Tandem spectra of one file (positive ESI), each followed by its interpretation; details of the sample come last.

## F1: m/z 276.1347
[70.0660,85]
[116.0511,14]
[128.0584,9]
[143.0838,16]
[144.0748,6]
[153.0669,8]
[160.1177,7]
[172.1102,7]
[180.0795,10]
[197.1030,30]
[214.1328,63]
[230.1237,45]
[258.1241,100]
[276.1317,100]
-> Mass differences fit H2O to 258.1241. Tentative formulas, best first: C14H18N3O3+ (score 0.54, explains 51%); C17H19NNaO+ (score 0.08, explains 52%). The first would be C14H17N3O3 as [M+H]+. If C14H18N3O3+: fragments: 258.1241 C14H16N3O2+, 70.0660 C4H8N+. RT 8.6 min.

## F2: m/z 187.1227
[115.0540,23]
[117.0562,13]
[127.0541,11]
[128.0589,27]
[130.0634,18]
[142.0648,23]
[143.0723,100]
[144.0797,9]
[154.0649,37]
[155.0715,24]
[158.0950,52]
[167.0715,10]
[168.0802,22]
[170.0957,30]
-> Mass differences fit NH3 to 170.0957, C2H7N to 142.0648. The ion is C12H15N2+. This ion alone may not settle the call. RT 8.6 min.

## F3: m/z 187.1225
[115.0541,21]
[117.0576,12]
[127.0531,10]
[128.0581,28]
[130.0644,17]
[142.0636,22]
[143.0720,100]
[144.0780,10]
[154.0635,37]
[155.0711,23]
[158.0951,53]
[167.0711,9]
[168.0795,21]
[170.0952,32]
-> The ion is C12H15N2+. This ion alone may not settle the call. RT 8.7 min.

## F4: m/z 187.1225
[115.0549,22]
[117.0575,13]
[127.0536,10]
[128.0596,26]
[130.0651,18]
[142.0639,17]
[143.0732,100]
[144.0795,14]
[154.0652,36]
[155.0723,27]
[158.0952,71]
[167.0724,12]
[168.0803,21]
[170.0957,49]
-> Mass differences fit NH3 to 170.0957, C2H7N to 142.0639. Fragments: 170.0957 C12H12N+, 130.0651 C9H8N+, 127.0536 C10H7+, 115.0549 C9H7+. Tentatively Tetrahydroharman, CC1NCCc2c1[nH]c1ccccc21 (C12H14N2, [M+H]+). (p = 0.62). RT 8.7 min.
Structure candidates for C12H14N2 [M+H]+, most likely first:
  Tetrahydroharman, CC1NCCc2c1[nH]c1ccccc21 0.62
  1-methyl-2,3,4,5-tetrahydro-1H-pyrido[4,3-b]indole, CC1NCCc2[nH]c3ccccc3c21 0.06
  something else 0.32

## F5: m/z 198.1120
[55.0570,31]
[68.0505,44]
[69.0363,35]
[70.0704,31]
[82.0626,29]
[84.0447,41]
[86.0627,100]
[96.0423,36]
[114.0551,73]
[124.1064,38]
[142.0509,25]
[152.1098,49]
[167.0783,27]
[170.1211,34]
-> Mass differences fit C4H8 to 142.0509. Fragments with one fitting formula: 142.0509 C6H8NO3+, 114.0551 C5H8NO2+, 84.0447 C4H6NO+, 68.0505 C4H6N+. RT 8.7 min.

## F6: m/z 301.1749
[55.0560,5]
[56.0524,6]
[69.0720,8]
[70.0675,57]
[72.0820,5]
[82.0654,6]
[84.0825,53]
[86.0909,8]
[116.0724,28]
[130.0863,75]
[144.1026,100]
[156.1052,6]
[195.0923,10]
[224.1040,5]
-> Fragments with one fitting formula: 144.1026 C7H14NO2+, 82.0654 C5H8N+, 72.0820 C4H10N+. RT 8.7 min.

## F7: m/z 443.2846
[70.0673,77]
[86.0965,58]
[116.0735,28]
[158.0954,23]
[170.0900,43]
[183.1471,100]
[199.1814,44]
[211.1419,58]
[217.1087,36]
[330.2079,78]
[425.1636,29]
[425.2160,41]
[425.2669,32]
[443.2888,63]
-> Main product ions: 330.2079 C20H28NO3+, 211.1419 C6H19N4O4+, 199.1814 C11H23N2O+, 86.0965 C5H12N+. Best ion formula, uncertain: C21H39N4O6+. RT 8.7 min.

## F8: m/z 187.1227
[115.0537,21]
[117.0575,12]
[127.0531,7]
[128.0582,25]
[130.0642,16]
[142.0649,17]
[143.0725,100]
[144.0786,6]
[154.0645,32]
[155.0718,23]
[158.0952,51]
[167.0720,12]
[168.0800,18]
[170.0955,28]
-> Mass differences fit NH3 to 170.0955, C2H7N to 142.0649. Assigned ions: 170.0955 C12H12N+, 142.0649 C10H8N+, 115.0537 C9H7+. Tentatively Tetrahydroharman, CC1NCCc2c1[nH]c1ccccc21 (C12H14N2, [M+H]+). (p = 0.61). RT 8.7 min.
Structure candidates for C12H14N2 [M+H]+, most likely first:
  Tetrahydroharman, CC1NCCc2c1[nH]c1ccccc21 0.61
  1-methyl-2,3,4,5-tetrahydro-1H-pyrido[4,3-b]indole, CC1NCCc2[nH]c3ccccc3c21 0.06
  something else 0.33

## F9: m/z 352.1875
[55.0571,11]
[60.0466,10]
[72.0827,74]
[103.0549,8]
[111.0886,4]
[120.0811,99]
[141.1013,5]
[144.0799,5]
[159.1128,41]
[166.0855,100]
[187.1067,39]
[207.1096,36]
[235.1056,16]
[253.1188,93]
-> Assigned ions: 253.1188 C12H17N2O4+, 187.1067 C8H15N2O3+, 166.0855 C9H12NO2+, 159.1128 C7H15N2O2+, 120.0811 C8H10N+, 103.0549 C8H7+. [M+H]+ of C17H25N3O5; probably Val-Ser-Phe, CC(C)C(N)C(=O)NC(CO)C(=O)NC(Cc1ccccc1)C(=O)O or a near isomer. (p = 0.74). RT 8.7 min.
Structure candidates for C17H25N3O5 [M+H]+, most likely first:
  Val-Ser-Phe, CC(C)C(N)C(=O)NC(CO)C(=O)NC(Cc1ccccc1)C(=O)O 0.74
  something else 0.26

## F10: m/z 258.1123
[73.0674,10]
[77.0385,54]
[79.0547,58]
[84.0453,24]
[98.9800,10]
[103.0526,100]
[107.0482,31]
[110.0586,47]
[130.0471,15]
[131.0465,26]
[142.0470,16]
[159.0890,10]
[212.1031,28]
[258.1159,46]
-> Main product ions: 107.0482 C7H7O+, 84.0453 C4H6NO+, 79.0547 C6H7+, 77.0385 C6H5+. Ion C15H16NO3+, likely [M+H]+ of C15H15NO3; structure open. RT 8.7 min.

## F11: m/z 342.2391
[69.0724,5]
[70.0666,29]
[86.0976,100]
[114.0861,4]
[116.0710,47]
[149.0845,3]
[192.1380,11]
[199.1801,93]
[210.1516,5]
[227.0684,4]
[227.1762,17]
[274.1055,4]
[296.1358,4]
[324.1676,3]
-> Peaks explained: 227.1762 C12H23N2O2+, 199.1801 C11H23N2O+, 192.1380 C12H18NO+, 116.0710 C5H10NO2+, 86.0976 C5H12N+. Tentatively Ile-Ile-Pro, CCC(C)C(N)C(=O)NC(C(=O)N1CCCC1C(=O)O)C(C)CC or a related isomer (C17H31N3O4, [M+H]+). (p = 0.52). RT 8.7 min.
Structure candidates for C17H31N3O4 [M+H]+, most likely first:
  Ile-Ile-Pro, CCC(C)C(N)C(=O)NC(C(=O)N1CCCC1C(=O)O)C(C)CC 0.12
  Ile-Leu-Pro, CCC(C)C(N)C(=O)NC(CC(C)C)C(=O)N1CCCC1C(=O)O 0.08
  Leu-Ile-Pro, CCC(C)C(NC(=O)C(N)CC(C)C)C(=O)N1CCCC1C(=O)O 0.05
  Leu-Leu-Pro, CC(C)CC(N)C(=O)NC(CC(C)C)C(=O)N1CCCC1C(=O)O 0.05
  something else 0.70

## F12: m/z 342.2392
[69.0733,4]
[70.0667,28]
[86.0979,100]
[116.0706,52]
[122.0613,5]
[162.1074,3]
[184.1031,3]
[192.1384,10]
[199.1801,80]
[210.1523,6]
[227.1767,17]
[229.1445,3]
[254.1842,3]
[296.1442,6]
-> Fragments with one fitting formula: 122.0613 C7H8NO+, 116.0706 C5H10NO2+. RT 8.8 min.

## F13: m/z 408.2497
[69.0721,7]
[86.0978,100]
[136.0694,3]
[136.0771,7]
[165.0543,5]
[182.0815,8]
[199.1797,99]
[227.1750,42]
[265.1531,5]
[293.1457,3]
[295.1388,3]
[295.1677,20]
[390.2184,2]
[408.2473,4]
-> Fragment formulas: 227.1750 C12H23N2O2+, 199.1797 C11H23N2O+. The ion is C21H34N3O5+. Likely class: Polypeptides. (p = 1.00). RT 8.8 min.

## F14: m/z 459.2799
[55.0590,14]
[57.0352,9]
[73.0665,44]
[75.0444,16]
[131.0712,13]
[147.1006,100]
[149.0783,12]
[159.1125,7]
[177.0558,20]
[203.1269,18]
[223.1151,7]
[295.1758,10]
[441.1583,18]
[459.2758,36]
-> Fragments with one fitting formula: 131.0712 C6H11O3+, 75.0444 C3H7O2+. RT 8.8 min.

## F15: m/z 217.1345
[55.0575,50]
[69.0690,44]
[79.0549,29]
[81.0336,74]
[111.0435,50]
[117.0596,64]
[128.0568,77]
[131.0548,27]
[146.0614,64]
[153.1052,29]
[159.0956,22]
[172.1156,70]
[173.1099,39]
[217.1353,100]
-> Fragments with one fitting formula: 79.0549 C6H7+, 69.0690 C5H9+. RT 8.8 min.

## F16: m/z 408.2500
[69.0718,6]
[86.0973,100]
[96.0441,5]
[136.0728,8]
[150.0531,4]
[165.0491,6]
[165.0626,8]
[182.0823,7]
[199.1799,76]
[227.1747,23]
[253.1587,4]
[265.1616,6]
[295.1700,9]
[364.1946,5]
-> Main product ions: 227.1747 C12H23N2O2+, 199.1799 C11H23N2O+, 86.0973 C5H12N+. Tentatively Ile-Ile-Tyr, CCC(C)C(N)C(=O)NC(C(=O)NC(Cc1ccc(O)cc1)C(=O)O)C(C)CC or a related isomer (C21H33N3O5, [M+H]+). Likely class: Polypeptides. (p = 0.52). RT 8.8 min.
Structure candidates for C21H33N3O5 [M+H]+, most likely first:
  Ile-Ile-Tyr, CCC(C)C(N)C(=O)NC(C(=O)NC(Cc1ccc(O)cc1)C(=O)O)C(C)CC 0.07
  Ile-Leu-Tyr, CCC(C)C(N)C(=O)NC(CC(C)C)C(=O)NC(Cc1ccc(O)cc1)C(=O)O 0.07
  Leu-Leu-Tyr, CC(C)CC(N)C(=O)NC(CC(C)C)C(=O)NC(Cc1ccc(O)cc1)C(=O)O 0.06
  Leu-Ile-Tyr, CCC(C)C(NC(=O)C(N)CC(C)C)C(=O)NC(Cc1ccc(O)cc1)C(=O)O 0.06
  something else 0.74

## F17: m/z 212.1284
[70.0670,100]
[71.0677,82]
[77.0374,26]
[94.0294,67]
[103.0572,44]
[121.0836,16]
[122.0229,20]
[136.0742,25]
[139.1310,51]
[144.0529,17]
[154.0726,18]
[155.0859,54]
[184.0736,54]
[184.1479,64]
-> Fragments with one fitting formula: 94.0294 C5H4NO+. RT 8.8 min.

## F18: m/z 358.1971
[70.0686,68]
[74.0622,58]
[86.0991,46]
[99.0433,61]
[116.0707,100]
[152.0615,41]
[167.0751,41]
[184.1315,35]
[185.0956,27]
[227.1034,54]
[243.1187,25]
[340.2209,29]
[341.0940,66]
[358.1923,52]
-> Ion C16H28N3O6+, likely [M+H]+ of C16H27N3O6; structure open. (p = 0.78). RT 8.8 min.
Structure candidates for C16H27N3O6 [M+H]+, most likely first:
  Glu-Ile-Pro, CCC(C)C(NC(=O)C(N)CCC(=O)O)C(=O)N1CCCC1C(=O)O 0.05
  Ile-Glu-Pro, CCC(C)C(N)C(=O)NC(CCC(=O)O)C(=O)N1CCCC1C(=O)O 0.04
  Leu-Glu-Pro, CC(C)CC(N)C(=O)NC(CCC(=O)O)C(=O)N1CCCC1C(=O)O 0.03
  something else 0.88

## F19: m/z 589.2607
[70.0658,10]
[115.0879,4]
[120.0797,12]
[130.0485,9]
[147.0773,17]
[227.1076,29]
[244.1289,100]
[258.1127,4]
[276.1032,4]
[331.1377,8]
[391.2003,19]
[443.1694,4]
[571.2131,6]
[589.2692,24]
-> Main product ions: 244.1289 C10H18N3O4+, 227.1076 C15H15O2+, 147.0773 C5H11N2O3+, 70.0658 C4H8N+. [M+H]+ of C27H36N6O9; probably NC(=O)CCC(NC(=O)C1CCCN1C(=O)C(Cc1ccccc1)NC(=O)C(CO)NC(=O)C1CCC(=O)N1)C(=O)O or a near isomer. (p = 0.74). RT 8.9 min.
Structure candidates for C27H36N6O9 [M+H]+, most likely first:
  NC(=O)CCC(NC(=O)C1CCCN1C(=O)C(Cc1ccccc1)NC(=O)C(CO)NC(=O)C1CCC(=O)N1)C(=O)O 0.74
  something else 0.26

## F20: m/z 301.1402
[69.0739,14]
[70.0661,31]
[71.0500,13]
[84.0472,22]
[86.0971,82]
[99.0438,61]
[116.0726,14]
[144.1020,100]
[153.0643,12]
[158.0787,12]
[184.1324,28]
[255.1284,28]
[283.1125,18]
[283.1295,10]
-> Fragments with one fitting formula: 86.0971 C5H12N+, 71.0500 C4H7O+, 70.0661 C4H8N+. Tentative formulas, best first: C13H21N2O6+ (score 0.26, explains 53%). RT 8.9 min.

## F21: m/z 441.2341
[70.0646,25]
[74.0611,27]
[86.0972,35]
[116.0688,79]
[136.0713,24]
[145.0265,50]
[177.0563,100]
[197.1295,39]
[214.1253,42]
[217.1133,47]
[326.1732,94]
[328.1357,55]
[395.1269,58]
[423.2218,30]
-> Fragments: 423.2218 C20H31N4O6+, 197.1295 C10H17N2O2+, 136.0713 C3H10N3O3+, 86.0972 C5H12N+, 74.0611 C3H8NO+, 70.0646 C4H8N+. Best ion formula, uncertain: C20H33N4O7+. (p = 0.54). RT 8.9 min.

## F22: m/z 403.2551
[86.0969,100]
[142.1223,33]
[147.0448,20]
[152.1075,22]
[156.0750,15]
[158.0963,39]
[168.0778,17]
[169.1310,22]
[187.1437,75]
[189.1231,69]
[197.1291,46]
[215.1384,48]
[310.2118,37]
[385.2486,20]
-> Main product ions: 187.1437 C9H19N2O2+, 86.0969 C5H12N+. Best ion formula, uncertain: C18H35N4O6+. (p = 0.59). RT 8.9 min.

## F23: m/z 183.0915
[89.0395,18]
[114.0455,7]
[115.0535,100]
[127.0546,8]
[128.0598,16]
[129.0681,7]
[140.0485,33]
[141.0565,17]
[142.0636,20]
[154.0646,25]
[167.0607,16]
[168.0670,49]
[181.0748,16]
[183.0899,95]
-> Fragments with one fitting formula: 127.0546 C10H7+, 89.0395 C7H5+. RT 8.9 min.

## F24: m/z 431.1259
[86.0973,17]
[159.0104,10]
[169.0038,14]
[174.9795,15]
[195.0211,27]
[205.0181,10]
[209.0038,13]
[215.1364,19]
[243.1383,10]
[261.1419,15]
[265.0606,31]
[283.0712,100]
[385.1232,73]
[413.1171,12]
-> Mass differences fit H2O to 413.1171, CH2O2 to 385.1232. Fragments with one fitting formula: 86.0973 C5H12N+. RT 9.0 min.

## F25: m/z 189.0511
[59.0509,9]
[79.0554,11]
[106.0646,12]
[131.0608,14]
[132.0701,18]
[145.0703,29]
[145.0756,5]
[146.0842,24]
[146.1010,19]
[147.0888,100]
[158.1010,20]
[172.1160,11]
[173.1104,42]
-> No annotation. RT 9.0 min.

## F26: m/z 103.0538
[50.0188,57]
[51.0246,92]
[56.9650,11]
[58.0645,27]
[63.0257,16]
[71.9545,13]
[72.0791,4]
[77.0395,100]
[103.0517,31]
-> Best ion formula, uncertain: C8H7+. The call may need more than this one scan. Some main peaks are unassigned, so the spectrum may be mixed. RT 9.0 min.

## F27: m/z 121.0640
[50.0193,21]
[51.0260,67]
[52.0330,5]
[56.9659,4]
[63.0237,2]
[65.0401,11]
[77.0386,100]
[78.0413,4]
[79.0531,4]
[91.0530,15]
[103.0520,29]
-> Mass differences fit CH2O to 91.0530. Fragments with one fitting formula: 77.0386 C6H5+. RT 9.0 min.

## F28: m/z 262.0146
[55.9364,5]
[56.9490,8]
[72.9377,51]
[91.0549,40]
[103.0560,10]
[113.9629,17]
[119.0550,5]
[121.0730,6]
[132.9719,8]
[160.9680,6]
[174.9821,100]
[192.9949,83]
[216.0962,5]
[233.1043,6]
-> Reads as metal adduct ion. (p = 0.57). RT 9.0 min.

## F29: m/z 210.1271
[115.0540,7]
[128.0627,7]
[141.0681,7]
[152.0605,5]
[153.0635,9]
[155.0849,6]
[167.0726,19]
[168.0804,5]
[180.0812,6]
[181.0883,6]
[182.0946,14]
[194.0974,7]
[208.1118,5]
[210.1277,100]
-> Mass differences fit C3H6 to 168.0804. Peaks explained: 194.0974 C14H12N+, 180.0812 C13H10N+, 155.0849 C12H11+, 115.0540 C9H7+. Ion C15H16N+, likely [M+H]+ of C15H15N; structure open. (p = 0.85). RT 9.0 min.

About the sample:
Source given for the study: vinegar
Acquired on: Agilent 5977B,  TripleTOF5600
Material: commercial vinegar
Data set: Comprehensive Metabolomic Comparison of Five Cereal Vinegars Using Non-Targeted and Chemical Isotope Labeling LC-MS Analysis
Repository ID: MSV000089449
